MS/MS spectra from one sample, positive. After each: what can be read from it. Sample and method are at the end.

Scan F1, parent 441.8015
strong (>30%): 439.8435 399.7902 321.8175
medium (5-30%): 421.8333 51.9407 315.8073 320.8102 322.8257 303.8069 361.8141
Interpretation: Likely inorganic or metal-containing ion. tR 55 s.

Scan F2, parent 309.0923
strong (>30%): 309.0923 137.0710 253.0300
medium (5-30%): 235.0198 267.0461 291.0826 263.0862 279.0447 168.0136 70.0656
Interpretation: Mass differences fit H2O to 291.0826, C3H6 to 267.0461, C4H8 to 253.0300. By mass alone: 137.0710 C7H9N2O+, 70.0656 C4H8N+. Possible markers: 70.0656 (proline immonium). No formula scored well. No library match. tR 55 s.

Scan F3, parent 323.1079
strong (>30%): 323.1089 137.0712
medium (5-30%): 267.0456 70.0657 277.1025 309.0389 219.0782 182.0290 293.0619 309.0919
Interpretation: Likely metal adduct ion. tR 58 s.

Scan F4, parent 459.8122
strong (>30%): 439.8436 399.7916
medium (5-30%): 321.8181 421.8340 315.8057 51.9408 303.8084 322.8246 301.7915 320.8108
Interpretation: Likely inorganic or metal-containing ion. tR 59 s.

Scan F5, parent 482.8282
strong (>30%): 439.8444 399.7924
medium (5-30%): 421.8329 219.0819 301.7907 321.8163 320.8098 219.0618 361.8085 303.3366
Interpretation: Likely inorganic or metal-containing ion. tR 59 s.

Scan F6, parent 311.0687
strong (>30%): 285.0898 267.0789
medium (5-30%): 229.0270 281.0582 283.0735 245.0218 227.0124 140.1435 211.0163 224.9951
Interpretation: Reads as iron adduct ion (FeC12H19N2O4+). tR 60 s.

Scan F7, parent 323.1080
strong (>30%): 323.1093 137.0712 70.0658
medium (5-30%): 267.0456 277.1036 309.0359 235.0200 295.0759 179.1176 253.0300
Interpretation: Likely metal adduct ion. tR 63 s.

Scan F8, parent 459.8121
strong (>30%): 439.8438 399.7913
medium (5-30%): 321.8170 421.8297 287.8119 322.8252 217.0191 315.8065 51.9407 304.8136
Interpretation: Likely inorganic or metal-containing ion. tR 64 s.

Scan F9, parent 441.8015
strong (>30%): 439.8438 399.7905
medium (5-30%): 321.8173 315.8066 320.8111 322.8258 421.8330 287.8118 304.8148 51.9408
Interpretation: Likely inorganic or metal-containing ion. tR 65 s.

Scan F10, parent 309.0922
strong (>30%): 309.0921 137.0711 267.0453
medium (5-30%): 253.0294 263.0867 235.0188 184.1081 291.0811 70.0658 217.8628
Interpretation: Mass differences fit C3H6 to 267.0453, CH2O2 to 263.0867, C4H8 to 253.0294. By mass alone: 137.0711 C7H9N2O+, 70.0658 C4H8N+. Possible markers: 70.0658 (proline immonium). No formula scored well. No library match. tR 66 s.

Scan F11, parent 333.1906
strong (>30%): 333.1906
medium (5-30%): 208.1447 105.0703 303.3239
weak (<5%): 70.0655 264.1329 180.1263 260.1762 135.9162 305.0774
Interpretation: By mass alone: 105.0703 C8H9+, 70.0655 C4H8N+. Possible markers: 70.0655 (proline immonium). No formula scored well. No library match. tR 70 s.

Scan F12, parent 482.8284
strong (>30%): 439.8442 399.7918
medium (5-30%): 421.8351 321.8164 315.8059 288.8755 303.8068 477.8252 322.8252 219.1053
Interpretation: Likely inorganic or metal-containing ion. tR 70 s.

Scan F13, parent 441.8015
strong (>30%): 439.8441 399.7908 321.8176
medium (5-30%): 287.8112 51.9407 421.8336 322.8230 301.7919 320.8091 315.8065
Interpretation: Likely inorganic or metal-containing ion. tR 70 s.

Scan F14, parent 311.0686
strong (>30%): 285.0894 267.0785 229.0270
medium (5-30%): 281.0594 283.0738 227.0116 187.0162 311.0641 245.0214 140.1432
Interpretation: Reads as iron adduct ion (FeC12H19N2O4+). tR 71 s.

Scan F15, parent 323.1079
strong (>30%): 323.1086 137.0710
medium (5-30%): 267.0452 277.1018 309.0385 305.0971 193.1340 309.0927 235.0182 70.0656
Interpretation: Mass differences fit H2O to 305.0971, C4H8 to 267.0452. By mass alone: 137.0710 C7H9N2O+, 70.0656 C4H8N+. Possible markers: 70.0656 (proline immonium). No formula scored well. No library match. tR 71 s.

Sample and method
Species: Staphylococcus
Mass spectrometer: Q Exactive HF
Preparation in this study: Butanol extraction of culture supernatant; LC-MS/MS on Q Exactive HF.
Medium: TSB
Data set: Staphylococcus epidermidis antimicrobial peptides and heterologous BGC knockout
